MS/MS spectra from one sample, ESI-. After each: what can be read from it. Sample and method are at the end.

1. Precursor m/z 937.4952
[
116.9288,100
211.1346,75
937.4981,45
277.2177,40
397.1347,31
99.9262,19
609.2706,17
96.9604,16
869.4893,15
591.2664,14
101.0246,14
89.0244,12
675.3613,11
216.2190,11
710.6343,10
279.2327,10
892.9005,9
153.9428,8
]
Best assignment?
By mass alone: 101.0246 C4H5O3-, 89.0244 C3H5O3-. No confident formula. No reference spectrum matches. Energy setting: 27.5.

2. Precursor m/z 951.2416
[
579.1360,100 [C26H27O15-]
298.0484,28 [C16H10O6-•]
327.0512,19 [C17H11O7-]
580.1400,12
357.0619,10 [C18H13O8-]
309.0407,10 [C17H9O6-]
459.0934,9 [C22H19O11-]
371.0992,8 [C16H19O10-]
297.0404,7 [C16H9O6-]
417.0832,7 [C20H17O10-]
299.0550,5
285.0406,5 [C15H9O6-]
339.0514,5 [C18H11O7-]
85.0296,4 [C4H5O2-]
121.0296,4
191.0561,4
173.0460,4
429.0839,4
133.0296,3
369.0635,3
93.0347,3
399.0733,3
]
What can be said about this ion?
Ion formula probably C42H47O25-. Estimated probability 0.79. Energy setting: 27.5.

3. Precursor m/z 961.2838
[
609.1465,100 [C27H29O16-]
327.0513,97 [C17H11O7-]
447.0937,55 [C21H19O11-]
357.0620,24 [C18H13O8-]
299.0562,20 [C16H11O6-]
298.0483,18 [C16H10O6-•]
297.0407,14 [C16H9O6-]
610.1505,10
284.0327,8
313.0358,8 [C16H9O7-]
489.1041,8 [C23H21O12-]
133.0296,8 [C8H5O2-]
328.0552,6
285.0407,6 [C15H9O6-]
101.0610,4 [C5H9O2-]
448.0974,4
351.1303,4
311.0562,3
339.0516,3
369.0610,3
519.1138,3
163.0399,2
]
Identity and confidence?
Ion formula probably C41H53O26-. Estimated probability 0.55. Energy setting: 27.5.

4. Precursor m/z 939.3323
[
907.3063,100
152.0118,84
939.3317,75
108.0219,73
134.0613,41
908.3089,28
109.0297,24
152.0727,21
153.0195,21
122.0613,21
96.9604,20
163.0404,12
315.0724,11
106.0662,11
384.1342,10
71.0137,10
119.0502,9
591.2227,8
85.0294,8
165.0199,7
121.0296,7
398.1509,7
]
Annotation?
Mass differences fit CH4O to 907.3063. By mass alone: 122.0613 C7H8NO-, 119.0502 C8H7O-, 109.0297 C6H5O2-, 106.0662 C7H8N-, 85.0294 C4H5O2-, 71.0137 C3H3O2-. No confident formula. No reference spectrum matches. Energy setting: 27.5.

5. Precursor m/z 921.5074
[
861.4854,100 [C43H73O17-]
225.1135,59 [C12H17O4-]
255.2330,49 [C16H31O2-]
207.1028,38 [C12H15O3-]
243.1236,20 [C12H19O5-]
181.1239,16 [C11H17O2-]
71.0139,16 [C3H3O2-]
605.2471,15 [C27H41O15-]
99.0089,15 [C4H3O3-]
862.4877,15
97.0297,8 [C5H5O2-]
101.0246,8 [C4H5O3-]
397.1352,8 [C15H25O12-]
96.9603,8
163.1130,7 [C11H15O-]
623.2564,6 [C27H43O16-]
89.0246,6 [C3H5O3-]
113.0243,6 [C5H5O3-]
87.0086,5 [C3H3O3-]
125.0973,5 [C8H13O-]
116.9287,5
85.0296,4 [C4H5O2-]
]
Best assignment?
Ion formula probably C45H77O19-. Estimated probability 0.59. Energy setting: 27.5.

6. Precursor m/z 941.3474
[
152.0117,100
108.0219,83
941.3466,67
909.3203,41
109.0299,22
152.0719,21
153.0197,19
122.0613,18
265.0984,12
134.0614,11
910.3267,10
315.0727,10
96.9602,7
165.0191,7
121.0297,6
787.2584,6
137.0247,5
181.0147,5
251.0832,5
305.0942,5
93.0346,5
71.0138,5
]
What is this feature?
Mass differences fit CH4O to 909.3203. By mass alone: 152.0719 C8H10NO2-, 122.0613 C7H8NO-, 109.0299 C6H5O2-. No confident formula. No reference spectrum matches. Energy setting: 27.5.

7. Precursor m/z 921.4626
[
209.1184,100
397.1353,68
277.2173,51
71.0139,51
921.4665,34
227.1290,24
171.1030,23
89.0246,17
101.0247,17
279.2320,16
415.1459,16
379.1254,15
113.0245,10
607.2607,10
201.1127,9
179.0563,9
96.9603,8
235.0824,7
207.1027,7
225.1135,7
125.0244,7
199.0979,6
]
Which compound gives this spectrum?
By mass alone: 171.1030 C9H15O3-, 125.0244 C6H5O3-, 113.0245 C5H5O3-, 101.0247 C4H5O3-, 89.0246 C3H5O3-, 71.0139 C3H3O2-. No confident formula. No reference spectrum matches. Energy setting: 27.5.

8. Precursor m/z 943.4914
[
883.4705,100 [C45H71O17-]
225.1133,87 [C12H17O4-]
207.1028,57 [C12H15O3-]
277.2174,55 [C18H29O2-]
623.2557,29 [C27H43O16-]
605.2448,28 [C27H41O15-]
243.1238,26 [C12H19O5-]
99.0089,19 [C4H3O3-]
181.1236,19 [C11H17O2-]
884.4734,18
71.0139,16 [C3H3O2-]
163.1130,11 [C11H15O-]
97.0296,11 [C5H5O2-]
101.0245,10 [C4H5O3-]
125.0247,9 [C6H5O3-]
397.1371,8 [C15H25O12-]
89.0248,7 [C3H5O3-]
87.0087,7 [C3H3O3-]
125.0974,7 [C8H13O-]
85.0296,5 [C4H5O2-]
113.0246,5 [C5H5O3-]
199.1342,4 [C11H19O3-]
]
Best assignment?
Ion formula probably C47H75O19-. Estimated probability 0.81. Energy setting: 27.5.

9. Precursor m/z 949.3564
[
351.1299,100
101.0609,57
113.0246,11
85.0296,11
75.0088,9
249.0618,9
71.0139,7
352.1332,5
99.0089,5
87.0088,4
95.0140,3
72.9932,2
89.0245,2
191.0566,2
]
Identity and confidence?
By mass alone: 113.0246 C5H5O3-, 101.0609 C5H9O2-, 85.0296 C4H5O2-, 75.0088 C2H3O3-, 71.0139 C3H3O2-. No confident formula. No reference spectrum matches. Energy setting: 27.5.

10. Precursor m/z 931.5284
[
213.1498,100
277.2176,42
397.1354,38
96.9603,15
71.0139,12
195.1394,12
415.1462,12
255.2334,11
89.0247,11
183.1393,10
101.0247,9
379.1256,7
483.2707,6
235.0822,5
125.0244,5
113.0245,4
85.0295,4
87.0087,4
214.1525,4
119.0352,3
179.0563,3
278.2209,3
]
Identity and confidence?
By mass alone: 101.0247 C4H5O3-, 89.0247 C3H5O3-, 71.0139 C3H3O2-. No confident formula. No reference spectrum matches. Energy setting: 27.5.

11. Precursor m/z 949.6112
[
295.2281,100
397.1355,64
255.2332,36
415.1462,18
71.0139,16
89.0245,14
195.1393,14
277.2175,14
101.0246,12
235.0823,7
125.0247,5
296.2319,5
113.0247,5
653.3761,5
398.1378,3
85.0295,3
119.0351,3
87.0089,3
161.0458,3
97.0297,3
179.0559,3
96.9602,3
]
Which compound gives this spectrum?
By mass alone: 125.0247 C6H5O3-, 101.0246 C4H5O3-, 89.0245 C3H5O3-, 71.0139 C3H3O2-. No confident formula. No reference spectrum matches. Energy setting: 27.5.

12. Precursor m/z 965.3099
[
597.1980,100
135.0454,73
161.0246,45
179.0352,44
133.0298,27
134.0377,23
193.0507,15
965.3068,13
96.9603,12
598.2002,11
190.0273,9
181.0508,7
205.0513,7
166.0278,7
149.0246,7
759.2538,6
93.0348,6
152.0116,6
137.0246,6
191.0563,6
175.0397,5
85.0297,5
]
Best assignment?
By mass alone: 93.0348 C6H5O-, 85.0297 C4H5O2-. No confident formula. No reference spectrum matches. Energy setting: 27.5.

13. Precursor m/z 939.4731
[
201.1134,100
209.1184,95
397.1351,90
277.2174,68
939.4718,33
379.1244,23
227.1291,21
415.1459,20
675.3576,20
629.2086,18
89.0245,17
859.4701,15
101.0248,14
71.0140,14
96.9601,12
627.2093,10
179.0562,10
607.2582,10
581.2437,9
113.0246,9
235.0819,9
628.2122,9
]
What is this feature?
By mass alone: 113.0246 C5H5O3-, 101.0248 C4H5O3-, 89.0245 C3H5O3-, 71.0140 C3H3O2-. No confident formula. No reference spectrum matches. Energy setting: 27.5.

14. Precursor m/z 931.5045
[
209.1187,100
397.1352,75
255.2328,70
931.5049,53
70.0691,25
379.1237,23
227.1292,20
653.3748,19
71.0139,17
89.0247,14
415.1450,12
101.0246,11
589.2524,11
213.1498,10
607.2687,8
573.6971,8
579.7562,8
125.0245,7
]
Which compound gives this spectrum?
By mass alone: 125.0245 C6H5O3-, 101.0246 C4H5O3-, 89.0247 C3H5O3-, 71.0139 C3H3O2-. No confident formula. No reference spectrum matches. Energy setting: 27.5.

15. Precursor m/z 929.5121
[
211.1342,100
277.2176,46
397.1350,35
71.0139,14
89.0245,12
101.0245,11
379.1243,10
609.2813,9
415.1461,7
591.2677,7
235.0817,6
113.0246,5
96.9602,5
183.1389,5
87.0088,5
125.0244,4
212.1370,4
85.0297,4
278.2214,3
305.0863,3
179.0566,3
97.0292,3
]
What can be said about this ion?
By mass alone: 113.0246 C5H5O3-, 101.0245 C4H5O3-, 89.0245 C3H5O3-, 71.0139 C3H3O2-. No confident formula. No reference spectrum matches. Energy setting: 27.5.

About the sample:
Source given for the study: Phyllostachys edulis
Mass spectrometer: Q Exactive
Title: Reference metabolome of Phyllostachys edulis, several tissues, redundant spectra removed
